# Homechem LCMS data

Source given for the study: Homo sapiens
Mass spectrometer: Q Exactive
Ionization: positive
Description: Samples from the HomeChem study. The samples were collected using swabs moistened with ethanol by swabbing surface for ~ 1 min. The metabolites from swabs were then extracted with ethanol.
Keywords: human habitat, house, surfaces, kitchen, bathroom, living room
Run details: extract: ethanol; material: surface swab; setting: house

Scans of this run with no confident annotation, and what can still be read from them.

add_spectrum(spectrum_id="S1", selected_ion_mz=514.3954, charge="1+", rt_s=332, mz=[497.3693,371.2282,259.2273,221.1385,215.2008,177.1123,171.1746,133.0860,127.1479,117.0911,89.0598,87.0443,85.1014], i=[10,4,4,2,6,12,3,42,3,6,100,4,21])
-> [M+NH4]+ of C25H52O9; best candidate, uncertain: CCCCCCCCCOCCOCCOCCOCCOCCOCCOCCOCCO. Class: Organooxygen compounds. Estimated probability 0.65.
Ranked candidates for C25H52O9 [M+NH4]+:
  CCCCCCCCCOCCOCCOCCOCCOCCOCCOCCOCCO, p=0.65
  other, p=0.35
Peak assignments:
  497.3693: C25H53O9+ (loss of NH3)
  259.2273: C15H31O3+
  215.2008: C13H27O2+
  177.1123: C8H17O4+
  133.0860: C6H13O3+
  117.0911: C6H13O2+
  89.0598: C4H9O2+
  87.0443: C4H7O2+
  85.1014: C6H13+

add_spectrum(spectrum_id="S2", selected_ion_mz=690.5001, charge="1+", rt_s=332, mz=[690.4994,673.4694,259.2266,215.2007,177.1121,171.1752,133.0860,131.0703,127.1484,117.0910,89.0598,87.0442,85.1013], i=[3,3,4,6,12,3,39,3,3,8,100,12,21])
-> [M+NH4]+ of C33H68O13; best candidate, uncertain: CCCCCCCCCOCCOCCOCCOCCOCCOCCOCCOCCOCCOCCOCCOCCO. Class: Organooxygen compounds. Estimated probability 0.52.
Ranked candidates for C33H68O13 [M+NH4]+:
  CCCCCCCCCOCCOCCOCCOCCOCCOCCOCCOCCOCCOCCOCCOCCO, p=0.52
  other, p=0.48
Peak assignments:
  690.4994: precursor
  215.2007: C13H27O2+
  177.1121: C8H17O4+
  133.0860: C6H13O3+
  117.0910: C6H13O2+
  89.0598: C4H9O2+
  87.0442: C4H7O2+
  85.1013: C6H13+

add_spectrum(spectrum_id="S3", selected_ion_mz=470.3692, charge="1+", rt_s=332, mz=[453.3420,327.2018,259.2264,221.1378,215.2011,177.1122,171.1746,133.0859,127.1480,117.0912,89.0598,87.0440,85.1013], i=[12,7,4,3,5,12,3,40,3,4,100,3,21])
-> [M+NH4]+ of C23H48O8; best candidate, uncertain: CCCCCCCCCOCCOCCOCCOCCOCCOCCOCCO. Class: Organooxygen compounds. Estimated probability 0.62.
Ranked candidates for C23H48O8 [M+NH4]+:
  CCCCCCCCCOCCOCCOCCOCCOCCOCCOCCO, p=0.62
  other, p=0.38
Peak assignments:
  453.3420: C23H49O8+ (loss of NH3)
  327.2018: C14H31O8+
  215.2011: C13H27O2+
  177.1122: C8H17O4+
  133.0859: C6H13O3+
  117.0912: C6H13O2+
  89.0598: C4H9O2+
  85.1013: C6H13+

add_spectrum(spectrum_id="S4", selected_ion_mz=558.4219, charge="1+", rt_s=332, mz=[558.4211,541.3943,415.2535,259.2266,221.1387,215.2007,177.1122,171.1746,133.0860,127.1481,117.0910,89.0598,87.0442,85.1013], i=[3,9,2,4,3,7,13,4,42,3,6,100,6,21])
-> [M+NH4]+ of C27H56O10; best candidate, uncertain: CCCCCCCCCOCCOCCOCCOCCOCCOCCOCCOCCOCCO. Class: Organooxygen compounds. Estimated probability 0.70.
Ranked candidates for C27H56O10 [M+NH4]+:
  CCCCCCCCCOCCOCCOCCOCCOCCOCCOCCOCCOCCO, p=0.70
  other, p=0.30
Peak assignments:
  558.4211: precursor
  541.3943: C27H57O10+ (loss of NH3)
  215.2007: C13H27O2+
  177.1122: C8H17O4+
  171.1746: C11H23O+
  133.0860: C6H13O3+
  117.0910: C6H13O2+
  89.0598: C4H9O2+
  87.0442: C4H7O2+
  85.1013: C6H13+

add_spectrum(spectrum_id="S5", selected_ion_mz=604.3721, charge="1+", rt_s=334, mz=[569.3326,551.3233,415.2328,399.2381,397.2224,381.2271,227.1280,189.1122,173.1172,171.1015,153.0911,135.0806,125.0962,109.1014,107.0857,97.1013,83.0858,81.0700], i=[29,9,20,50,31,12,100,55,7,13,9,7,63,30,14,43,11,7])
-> Best ion formula, uncertain: C30H54NO11+.
Peak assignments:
  569.3326: C30H49O10+ (loss of H2O + NH3)
  551.3233: C30H47O9+ (loss of 2 H2O + NH3)
  415.2328: C21H35O8+
  399.2381: C21H35O7+
  397.2224: C21H33O7+
  381.2271: C21H33O6+
  227.1280: C12H19O4+
  189.1122: C9H17O4+
  173.1172: C9H17O3+
  171.1015: C9H15O3+
  153.0911: C9H13O2+
  135.0806: C9H11O+
  125.0962: C8H13O+
  109.1014: C8H13+
  107.0857: C8H11+
  97.1013: C7H13+
  83.0858: C6H11+
  81.0700: C6H9+

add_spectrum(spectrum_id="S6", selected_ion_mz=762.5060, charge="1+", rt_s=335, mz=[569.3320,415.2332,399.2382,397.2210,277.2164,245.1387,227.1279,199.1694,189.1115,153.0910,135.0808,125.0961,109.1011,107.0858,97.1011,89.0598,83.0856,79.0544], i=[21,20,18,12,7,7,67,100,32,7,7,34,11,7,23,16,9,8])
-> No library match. Formula: undetermined. Low-mass fragments fit 135.0808 C9H11O+, 125.0961 C8H13O+, 109.1011 C8H13+, 107.0858 C8H11+, 97.1011 C7H13+, 89.0598 C4H9O2+, 83.0856 C6H11+, 79.0544 C6H7+. Commonly read as 89.0598 (polyethylene glycol unit), though other structures fit.

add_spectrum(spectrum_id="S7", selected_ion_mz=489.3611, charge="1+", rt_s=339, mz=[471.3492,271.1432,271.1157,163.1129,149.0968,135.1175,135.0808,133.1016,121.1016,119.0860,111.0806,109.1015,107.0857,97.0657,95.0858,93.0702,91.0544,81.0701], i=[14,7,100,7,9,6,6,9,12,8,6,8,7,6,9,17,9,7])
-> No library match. Formula: undetermined. Precursor loses H2O to 471.3492. Low-mass fragments fit 135.1175 C10H15+, 135.0808 C9H11O+, 133.1016 C10H13+, 121.1016 C9H13+, 119.0860 C9H11+, 111.0806 C7H11O+, 109.1015 C8H13+, 107.0857 C8H11+, 95.0858 C7H11+, 93.0702 C7H9+, 91.0544 C7H7+, 81.0701 C6H9+.

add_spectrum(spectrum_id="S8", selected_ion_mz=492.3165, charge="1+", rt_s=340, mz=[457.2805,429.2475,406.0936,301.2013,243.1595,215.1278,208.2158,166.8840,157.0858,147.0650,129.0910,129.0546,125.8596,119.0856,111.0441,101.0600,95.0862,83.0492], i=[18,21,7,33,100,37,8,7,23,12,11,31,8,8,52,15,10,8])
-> Ion C24H46NO9+, likely [M+NH4]+ of C24H42O9; structure open. This scan alone may not settle the call. Estimated probability 0.73.
Peak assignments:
  457.2805: C24H41O8+ (loss of H2O + NH3)
  429.2475: C22H37O8+ (loss of C2H9NO)
  301.2013: C16H29O5+
  243.1595: C13H23O4+
  215.1278: C11H19O4+
  157.0858: C8H13O3+
  147.0650: C6H11O4+
  129.0910: C7H13O2+
  129.0546: C6H9O3+
  119.0856: C9H11+
  111.0441: C6H7O2+
  101.0600: C5H9O2+
  95.0862: C7H11+
  83.0492: C5H7O+

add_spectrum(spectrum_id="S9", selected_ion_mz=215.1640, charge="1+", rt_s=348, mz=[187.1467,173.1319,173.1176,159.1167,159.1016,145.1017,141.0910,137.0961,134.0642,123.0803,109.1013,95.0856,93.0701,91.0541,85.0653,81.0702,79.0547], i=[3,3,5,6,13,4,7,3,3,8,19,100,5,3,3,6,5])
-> Ion C12H23O3+, likely [M+H]+ of C12H22O3; structure open. Estimated probability 0.89.
Ranked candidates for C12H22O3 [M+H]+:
  propyl 9-oxononanoate, CCCOC(=O)CCCCCCCC=O, p=0.08
  propyl 8-oxononanoate, CCCOC(=O)CCCCCCC(C)=O, p=0.05
  other, p=0.87
Peak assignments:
  173.1176: C9H17O3+ (loss of C3H6)
  159.1016: C8H15O3+ (loss of C4H8)
  145.1017: C11H13+ (loss of CH10O3)
  141.0910: C8H13O2+ (loss of C4H10O)
  109.1013: C8H13+
  95.0856: C7H11+
  93.0701: C7H9+
  81.0702: C6H9+
  79.0547: C6H7+

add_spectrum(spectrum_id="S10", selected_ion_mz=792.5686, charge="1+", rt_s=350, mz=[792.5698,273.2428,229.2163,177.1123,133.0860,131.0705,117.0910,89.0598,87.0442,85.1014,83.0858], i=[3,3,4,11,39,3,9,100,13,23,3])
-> [M+NH4]+ of C38H78O15; a weak lead is CCCCCCCCCCOCCOCCOCCOCCOCCOCCOCCOCCOCCOCCOCCOCCOCCOCCO or something close to it. Class: Organooxygen compounds. Estimated probability 0.69.
Ranked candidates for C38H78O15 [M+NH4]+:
  CCCCCCCCCCOCCOCCOCCOCCOCCOCCOCCOCCOCCOCCOCCOCCOCCOCCO, p=0.69
  other, p=0.31
Peak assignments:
  792.5698: precursor
  229.2163: C14H29O2+
  177.1123: C8H17O4+
  133.0860: C6H13O3+
  117.0910: C6H13O2+
  89.0598: C4H9O2+
  87.0442: C4H7O2+
  85.1014: C6H13+

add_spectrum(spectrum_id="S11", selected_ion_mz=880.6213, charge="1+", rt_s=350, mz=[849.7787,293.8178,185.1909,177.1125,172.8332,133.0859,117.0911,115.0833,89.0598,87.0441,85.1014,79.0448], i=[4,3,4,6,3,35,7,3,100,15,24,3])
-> Ion C42H90NO17+, likely [M+NH4]+ of C42H86O17; structure open. Estimated probability 0.77.
Ranked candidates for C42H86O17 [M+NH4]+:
  CCCCCCCCCCOCCOCCOCCOCCOCCOCCOCCOCCOCCOCCOCCOCCOCCOCCOCCOCCO, p=0.47
  other, p=0.53
Peak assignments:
  177.1125: C8H17O4+
  133.0859: C6H13O3+
  117.0911: C6H13O2+
  89.0598: C4H9O2+
  87.0441: C4H7O2+
  85.1014: C6H13+

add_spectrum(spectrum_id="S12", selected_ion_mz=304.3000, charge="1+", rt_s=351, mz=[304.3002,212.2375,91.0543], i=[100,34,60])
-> Benzododecinium, CCCCCCCCCCCC[N+](C)(C)Cc1ccccc1 or a close isomer (C21H38N, [M]+). Class: Benzene and substituted derivatives. Estimated probability 0.97.
Ranked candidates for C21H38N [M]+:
  Benzododecinium, CCCCCCCCCCCC[N+](C)(C)Cc1ccccc1, p=0.97
  other, p=0.03
Peak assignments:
  304.3002: precursor
  212.2375: C14H30N+ (loss of C7H8)
  91.0543: C7H7+

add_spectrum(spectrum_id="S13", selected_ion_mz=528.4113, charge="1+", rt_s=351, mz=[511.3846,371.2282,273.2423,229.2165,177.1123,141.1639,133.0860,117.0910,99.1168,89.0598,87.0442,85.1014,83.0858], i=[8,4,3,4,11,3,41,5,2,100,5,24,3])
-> [M+NH4]+ of C26H54O9; a weak lead is CCCCCCCCCCOCCOCCOCCOCCOCCOCCOCCOCCO or something close to it. Class: Organooxygen compounds. Estimated probability 0.70.
Ranked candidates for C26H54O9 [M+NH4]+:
  CCCCCCCCCCOCCOCCOCCOCCOCCOCCOCCOCCO, p=0.70
  other, p=0.30
Peak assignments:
  511.3846: C26H55O9+ (loss of NH3)
  371.2282: C16H35O9+
  177.1123: C8H17O4+
  133.0860: C6H13O3+
  117.0910: C6H13O2+
  89.0598: C4H9O2+
  87.0442: C4H7O2+
  85.1014: C6H13+

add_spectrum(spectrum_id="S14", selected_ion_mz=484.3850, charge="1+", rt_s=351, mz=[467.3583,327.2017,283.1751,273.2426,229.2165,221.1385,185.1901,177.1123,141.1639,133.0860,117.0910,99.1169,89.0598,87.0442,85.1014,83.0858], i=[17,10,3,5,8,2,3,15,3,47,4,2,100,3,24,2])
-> [M+NH4]+ of C24H50O8; a weak lead is CCCCCCCCCCOCCOCCOCCOCCOCCOCCOCCO or something close to it. Class: Organooxygen compounds. Estimated probability 0.66.
Ranked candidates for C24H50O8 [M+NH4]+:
  CCCCCCCCCCOCCOCCOCCOCCOCCOCCOCCO, p=0.66
  other, p=0.34
Peak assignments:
  467.3583: C24H51O8+ (loss of NH3)
  327.2017: C14H31O8+
  229.2165: C14H29O2+
  177.1123: C8H17O4+
  133.0860: C6H13O3+
  117.0910: C6H13O2+
  89.0598: C4H9O2+
  85.1014: C6H13+

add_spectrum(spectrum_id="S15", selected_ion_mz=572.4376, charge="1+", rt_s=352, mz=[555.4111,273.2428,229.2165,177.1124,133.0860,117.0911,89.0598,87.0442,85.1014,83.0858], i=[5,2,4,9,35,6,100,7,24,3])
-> [M+NH4]+ of C28H58O10; a weak lead is CCCCCCCCCCOCCOCCOCCOCCOCCOCCOCCOCCOCCO or something close to it. Class: Organooxygen compounds. Estimated probability 0.52.
Ranked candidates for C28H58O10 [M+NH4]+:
  CCCCCCCCCCOCCOCCOCCOCCOCCOCCOCCOCCOCCO, p=0.52
  CC(C)CCCCCCCOCCOCCOCCOCCOCCOCCOCCOCCOCCO, p=0.04
  other, p=0.44
Peak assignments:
  555.4111: C28H59O10+ (loss of NH3)
  229.2165: C14H29O2+
  177.1124: C8H17O4+
  133.0860: C6H13O3+
  117.0911: C6H13O2+
  89.0598: C4H9O2+
  87.0442: C4H7O2+
  85.1014: C6H13+

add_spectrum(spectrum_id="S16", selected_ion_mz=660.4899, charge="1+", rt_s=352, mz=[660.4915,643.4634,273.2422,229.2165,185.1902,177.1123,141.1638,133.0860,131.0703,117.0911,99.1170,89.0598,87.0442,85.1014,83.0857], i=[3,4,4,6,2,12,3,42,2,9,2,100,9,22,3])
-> [M+NH4]+ of C32H66O12; a weak lead is CCCCCCCCCCOCCOCCOCCOCCOCCOCCOCCOCCOCCOCCOCCO or something close to it. Class: Organooxygen compounds. Estimated probability 0.59.
Ranked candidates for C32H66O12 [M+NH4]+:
  CCCCCCCCCCOCCOCCOCCOCCOCCOCCOCCOCCOCCOCCOCCO, p=0.59
  other, p=0.41
Peak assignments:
  660.4915: precursor
  273.2422: C16H33O3+
  229.2165: C14H29O2+
  177.1123: C8H17O4+
  133.0860: C6H13O3+
  117.0911: C6H13O2+
  89.0598: C4H9O2+
  87.0442: C4H7O2+
  85.1014: C6H13+

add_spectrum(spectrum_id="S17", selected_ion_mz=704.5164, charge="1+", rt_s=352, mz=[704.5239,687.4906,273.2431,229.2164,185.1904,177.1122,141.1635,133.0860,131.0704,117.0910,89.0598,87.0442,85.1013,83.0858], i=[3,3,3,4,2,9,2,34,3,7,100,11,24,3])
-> [M+NH4]+ of C34H70O13; a weak lead is CCCCCCCCCCOCCOCCOCCOCCOCCOCCOCCOCCOCCOCCOCCOCCO or something close to it. Class: Organooxygen compounds. Estimated probability 0.54.
Ranked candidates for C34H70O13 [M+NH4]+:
  CCCCCCCCCCOCCOCCOCCOCCOCCOCCOCCOCCOCCOCCOCCOCCO, p=0.54
  other, p=0.46
Peak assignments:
  704.5239: precursor
  177.1122: C8H17O4+
  133.0860: C6H13O3+
  117.0910: C6H13O2+
  89.0598: C4H9O2+
  87.0442: C4H7O2+
  85.1013: C6H13+

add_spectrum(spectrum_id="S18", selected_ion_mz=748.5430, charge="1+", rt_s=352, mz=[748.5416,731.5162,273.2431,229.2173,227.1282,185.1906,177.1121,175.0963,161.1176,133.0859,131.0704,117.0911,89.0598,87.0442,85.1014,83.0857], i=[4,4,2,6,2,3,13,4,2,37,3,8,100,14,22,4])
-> [M+NH4]+ of C36H74O14; a weak lead is CCCCCCCCCCOCCOCCOCCOCCOCCOCCOCCOCCOCCOCCOCCOCCOCCO or something close to it. Class: Organooxygen compounds. Estimated probability 0.58.
Ranked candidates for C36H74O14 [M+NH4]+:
  CCCCCCCCCCOCCOCCOCCOCCOCCOCCOCCOCCOCCOCCOCCOCCOCCO, p=0.58
  other, p=0.42
Peak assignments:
  748.5416: precursor
  731.5162: C36H75O14+ (loss of NH3)
  229.2173: C14H29O2+
  177.1121: C8H17O4+
  133.0859: C6H13O3+
  117.0911: C6H13O2+
  89.0598: C4H9O2+
  87.0442: C4H7O2+
  85.1014: C6H13+
  83.0857: C6H11+

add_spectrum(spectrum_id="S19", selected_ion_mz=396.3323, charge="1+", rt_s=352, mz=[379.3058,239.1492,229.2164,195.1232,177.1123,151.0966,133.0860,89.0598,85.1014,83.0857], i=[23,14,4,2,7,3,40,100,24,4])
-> [M+NH4]+ of C20H42O6; a weak lead is 2-[2-[2-[2-(2-decoxyethoxy)ethoxy]ethoxy]ethoxy]ethanol, CCCCCCCCCCOCCOCCOCCOCCOCCO or something close to it. Class: Organooxygen compounds. Estimated probability 0.52.
Ranked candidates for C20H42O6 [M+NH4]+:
  2-[2-[2-[2-(2-decoxyethoxy)ethoxy]ethoxy]ethoxy]ethanol, CCCCCCCCCCOCCOCCOCCOCCOCCO, p=0.52
  CCCCC(C)CCCCOCCOCCOCCOCCOCCO, p=0.06
  CCCCCCC(C)CCOCCOCCOCCOCCOCCO, p=0.05
  CC(C)CCCCCCCOCCOCCOCCOCCOCCO, p=0.04
  CCCCCC(C)CCCOCCOCCOCCOCCOCCO, p=0.04
  other, p=0.29
Peak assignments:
  379.3058: C20H43O6+ (loss of NH3)
  239.1492: C10H23O6+
  177.1123: C8H17O4+
  133.0860: C6H13O3+
  89.0598: C4H9O2+
  85.1014: C6H13+

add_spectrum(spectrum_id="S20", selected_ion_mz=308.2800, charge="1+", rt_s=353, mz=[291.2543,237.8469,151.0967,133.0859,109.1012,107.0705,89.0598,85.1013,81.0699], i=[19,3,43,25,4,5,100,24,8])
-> [M+NH4]+ of C16H34O4; a weak lead is 2-[2-(2-decoxyethoxy)ethoxy]ethanol, CCCCCCCCCCOCCOCCOCCO or something close to it. Class: Organooxygen compounds. Estimated probability 0.56.
Ranked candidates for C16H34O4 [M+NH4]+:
  2-[2-(2-decoxyethoxy)ethoxy]ethanol, CCCCCCCCCCOCCOCCOCCO, p=0.56
  2-[2-[2-(8-methylnonoxy)ethoxy]ethoxy]ethanol, CC(C)CCCCCCCOCCOCCOCCO, p=0.11
  other, p=0.33
Peak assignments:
  151.0967: C6H15O4+
  109.1012: C8H13+
  107.0705: C4H11O3+
  85.1013: C6H13+
  81.0699: C6H9+

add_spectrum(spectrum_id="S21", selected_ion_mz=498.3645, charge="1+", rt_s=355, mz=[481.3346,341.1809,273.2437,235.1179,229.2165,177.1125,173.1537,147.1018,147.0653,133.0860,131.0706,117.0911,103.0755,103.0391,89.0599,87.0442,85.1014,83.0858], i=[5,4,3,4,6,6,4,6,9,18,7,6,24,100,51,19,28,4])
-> [M+NH4]+ of C24H48O9; a weak lead is CCCCCCCCCCOCCOCCOCCOCCOCCOCCOCC(=O)O or something close to it. Estimated probability 0.69.
Ranked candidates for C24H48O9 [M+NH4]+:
  CCCCCCCCCCOCCOCCOCCOCCOCCOCCOCC(=O)O, p=0.69
  other, p=0.31
Peak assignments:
  229.2165: C14H29O2+
  177.1125: C8H17O4+
  147.1018: C7H15O3+
  147.0653: C6H11O4+
  133.0860: C6H13O3+
  131.0706: C6H11O3+
  117.0911: C6H13O2+
  103.0755: C5H11O2+
  103.0391: C4H7O3+
  89.0599: C4H9O2+
  87.0442: C4H7O2+
  85.1014: C6H13+

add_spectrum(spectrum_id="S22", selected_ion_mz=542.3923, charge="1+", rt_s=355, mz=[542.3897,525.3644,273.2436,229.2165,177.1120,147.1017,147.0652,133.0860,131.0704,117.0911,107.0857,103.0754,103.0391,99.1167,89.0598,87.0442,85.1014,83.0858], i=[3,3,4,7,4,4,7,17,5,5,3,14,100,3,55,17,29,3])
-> [M+NH4]+ of C26H52O10; a weak lead is CCCCCCCCCCOCCOCCOCCOCCOCCOCCOCCOCC(=O)O or something close to it. Estimated probability 0.60.
Ranked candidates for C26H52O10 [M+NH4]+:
  CCCCCCCCCCOCCOCCOCCOCCOCCOCCOCCOCC(=O)O, p=0.60
  other, p=0.40
Peak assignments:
  542.3897: precursor
  273.2436: C16H33O3+
  229.2165: C14H29O2+
  177.1120: C8H17O4+
  147.0652: C6H11O4+
  133.0860: C6H13O3+
  131.0704: C6H11O3+
  117.0911: C6H13O2+
  103.0754: C5H11O2+
  103.0391: C4H7O3+
  89.0598: C4H9O2+
  87.0442: C4H7O2+
  85.1014: C6H13+

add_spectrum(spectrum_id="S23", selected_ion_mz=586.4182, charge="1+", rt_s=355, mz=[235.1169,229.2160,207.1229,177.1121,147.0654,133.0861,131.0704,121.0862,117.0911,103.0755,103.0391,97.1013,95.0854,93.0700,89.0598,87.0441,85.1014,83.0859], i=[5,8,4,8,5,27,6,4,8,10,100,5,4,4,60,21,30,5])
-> [M+NH4]+ of C28H56O11; a weak lead is CCCCCCCCCCOCCOCCOCCOCCOCCOCCOCCOCCOCC(=O)O or something close to it. Estimated probability 0.60.
Ranked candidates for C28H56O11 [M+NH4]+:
  CCCCCCCCCCOCCOCCOCCOCCOCCOCCOCCOCCOCC(=O)O, p=0.60
  other, p=0.40
Peak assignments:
  235.1169: C10H19O6+
  229.2160: C14H29O2+
  207.1229: C9H19O5+
  177.1121: C8H17O4+
  147.0654: C6H11O4+
  133.0861: C6H13O3+
  131.0704: C6H11O3+
  121.0862: C5H13O3+
  117.0911: C6H13O2+
  103.0755: C5H11O2+
  103.0391: C4H7O3+
  97.1013: C7H13+
  93.0700: C7H9+
  89.0598: C4H9O2+
  87.0441: C4H7O2+
  85.1014: C6H13+
  83.0859: C6H11+

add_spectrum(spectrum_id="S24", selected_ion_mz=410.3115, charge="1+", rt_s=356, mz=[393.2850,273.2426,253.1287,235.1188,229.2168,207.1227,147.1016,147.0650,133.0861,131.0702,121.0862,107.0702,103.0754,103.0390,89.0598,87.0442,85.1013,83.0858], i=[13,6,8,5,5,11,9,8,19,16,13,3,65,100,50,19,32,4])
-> [M+NH4]+ of C20H40O7; a weak lead is 2-[2-[2-[2-(2-decoxyethoxy)ethoxy]ethoxy]ethoxy]acetic acid, CCCCCCCCCCOCCOCCOCCOCCOCC(=O)O or something close to it. Class: Carboxylic acids and derivatives. Estimated probability 0.63.
Ranked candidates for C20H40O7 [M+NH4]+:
  2-[2-[2-[2-(2-decoxyethoxy)ethoxy]ethoxy]ethoxy]acetic acid, CCCCCCCCCCOCCOCCOCCOCCOCC(=O)O, p=0.63
  other, p=0.37
Peak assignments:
  393.2850: C20H41O7+ (loss of NH3)
  273.2426: C16H33O3+
  253.1287: C10H21O7+
  229.2168: C14H29O2+
  207.1227: C9H19O5+
  147.1016: C7H15O3+
  147.0650: C6H11O4+
  133.0861: C6H13O3+
  131.0702: C6H11O3+
  121.0862: C5H13O3+
  103.0754: C5H11O2+
  103.0390: C4H7O3+
  89.0598: C4H9O2+
  87.0442: C4H7O2+
  85.1013: C6H13+

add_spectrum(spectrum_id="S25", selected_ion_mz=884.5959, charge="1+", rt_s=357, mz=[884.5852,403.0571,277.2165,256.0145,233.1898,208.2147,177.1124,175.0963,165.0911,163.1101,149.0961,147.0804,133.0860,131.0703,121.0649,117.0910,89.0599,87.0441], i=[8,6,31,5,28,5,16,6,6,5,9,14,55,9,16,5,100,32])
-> [M+NH4]+ of C44H82O16; best candidate, uncertain: CC(C)(C)CC(C)(C)c1ccc(OCCOCCOCCOCCOCCOCCOCCOCCOCCOCCOCCOCCOCCOCCOCCO)cc1. Estimated probability 0.55.
Ranked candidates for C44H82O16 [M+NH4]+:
  CC(C)(C)CC(C)(C)c1ccc(OCCOCCOCCOCCOCCOCCOCCOCCOCCOCCOCCOCCOCCOCCOCCO)cc1, p=0.55
  other, p=0.45
Peak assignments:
  884.5852: precursor
  277.2165: C18H29O2+
  233.1898: C16H25O+
  177.1124: C8H17O4+
  175.0963: C8H15O4+
  165.0911: C10H13O2+
  149.0961: C10H13O+
  147.0804: C10H11O+
  133.0860: C6H13O3+
  131.0703: C6H11O3+
  121.0649: C8H9O+
  117.0910: C6H13O2+
  89.0599: C4H9O2+
  87.0441: C4H7O2+
